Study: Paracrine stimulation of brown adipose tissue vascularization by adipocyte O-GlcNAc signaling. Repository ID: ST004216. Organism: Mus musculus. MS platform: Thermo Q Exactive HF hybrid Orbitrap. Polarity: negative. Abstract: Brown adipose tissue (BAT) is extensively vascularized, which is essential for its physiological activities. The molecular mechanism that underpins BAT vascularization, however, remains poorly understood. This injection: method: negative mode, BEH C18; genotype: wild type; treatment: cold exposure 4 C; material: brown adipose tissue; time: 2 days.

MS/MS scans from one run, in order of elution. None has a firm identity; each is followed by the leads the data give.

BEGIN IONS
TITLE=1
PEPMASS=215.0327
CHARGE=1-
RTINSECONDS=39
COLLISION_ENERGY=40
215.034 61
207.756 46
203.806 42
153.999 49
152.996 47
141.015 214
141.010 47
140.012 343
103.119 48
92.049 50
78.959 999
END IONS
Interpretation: Ion formula probably C5H12O7P-. Estimated probability 0.67.
Ranked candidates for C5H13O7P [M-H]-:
  2,3-dihydroxypropyl 2-hydroxyethyl hydrogen phosphate, O=P(O)(OCCO)OCC(O)CO, p=0.09
  [2-hydroxy-3-(2-hydroxyethoxy)propyl] dihydrogen phosphate, O=P(O)(O)OCC(O)COCCO, p=0.05
  2-C-Methylerythritol 4-phosphate, CC(O)(CO)C(O)COP(=O)(O)O, p=0.04
  none of these, p=0.82
Fragment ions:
  m/z 215.034 precursor
  m/z 152.996 C3H6O5P- (loss of C2H6O2)
  m/z 78.959 O3P- (loss of C5H12O4)

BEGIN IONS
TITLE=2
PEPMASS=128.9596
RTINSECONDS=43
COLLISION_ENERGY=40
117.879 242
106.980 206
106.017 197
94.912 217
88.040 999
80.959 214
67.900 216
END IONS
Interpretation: Reads as inorganic or metal-containing ion. Estimated probability 0.65.

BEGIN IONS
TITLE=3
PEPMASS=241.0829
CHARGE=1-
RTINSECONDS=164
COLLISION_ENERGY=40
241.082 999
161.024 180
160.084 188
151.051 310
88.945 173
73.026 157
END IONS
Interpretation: Ion formula probably C10H13N2O5-.

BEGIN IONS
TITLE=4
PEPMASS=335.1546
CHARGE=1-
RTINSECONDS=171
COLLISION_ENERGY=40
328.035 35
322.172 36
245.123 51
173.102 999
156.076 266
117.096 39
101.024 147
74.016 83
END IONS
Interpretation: Mass differences fit C6H10O5 to 173.102. No confident formula. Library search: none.

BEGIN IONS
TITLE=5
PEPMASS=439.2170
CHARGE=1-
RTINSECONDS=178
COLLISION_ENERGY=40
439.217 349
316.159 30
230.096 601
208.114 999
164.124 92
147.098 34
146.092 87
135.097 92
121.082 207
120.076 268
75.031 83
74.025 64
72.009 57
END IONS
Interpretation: No confident formula. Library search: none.

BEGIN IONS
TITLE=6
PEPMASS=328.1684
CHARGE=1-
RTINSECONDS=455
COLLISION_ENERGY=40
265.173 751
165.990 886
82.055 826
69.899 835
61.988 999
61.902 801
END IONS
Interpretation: Ion formula probably C17H27ClNO3-. Some main peaks are unassigned, so the spectrum may be mixed.

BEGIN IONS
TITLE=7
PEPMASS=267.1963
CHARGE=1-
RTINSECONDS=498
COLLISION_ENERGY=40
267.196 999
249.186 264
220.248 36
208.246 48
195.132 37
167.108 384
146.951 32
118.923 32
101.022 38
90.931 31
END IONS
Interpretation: Probably FA 16:2;O, C16H28O3, as [M-H]-. Estimated probability 0.76.
Fragment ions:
  m/z 267.196 precursor
  m/z 249.186 C16H25O2- (loss of H2O)
  m/z 167.108 C10H15O2- (loss of C6H12O)

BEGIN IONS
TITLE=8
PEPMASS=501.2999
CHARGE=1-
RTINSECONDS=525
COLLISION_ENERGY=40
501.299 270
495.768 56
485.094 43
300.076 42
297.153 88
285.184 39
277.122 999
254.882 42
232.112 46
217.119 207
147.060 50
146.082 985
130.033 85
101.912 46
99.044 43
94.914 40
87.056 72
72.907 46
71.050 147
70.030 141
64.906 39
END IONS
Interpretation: Tentative formulas, best first: C25H45N2O6S-, score 0.43. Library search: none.
